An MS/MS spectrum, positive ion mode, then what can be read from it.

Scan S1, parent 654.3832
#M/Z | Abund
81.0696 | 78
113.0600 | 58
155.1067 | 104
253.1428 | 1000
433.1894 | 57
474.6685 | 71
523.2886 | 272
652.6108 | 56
Fragments with one fitting formula: 155.1067 C9H15O2+, 113.0600 C6H9O2+, 81.0696 C6H9+. Candidate ion formulas, none certain: C34H56NO11+, score 0.63. The first would be C34H52O11 as [M+NH4]+. Retention 392 s.

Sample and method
Species: Homo sapiens
Mass spectrometer: Q Exactive
Sample metadata: material: tooth powder; extract: methanol-water (1:1); clinical group: no disease reported; method: C18 reverse phase, ESI positive, Q Exactive
Dataset: phase2 1000 teeth
Keywords: Teeth, Stains
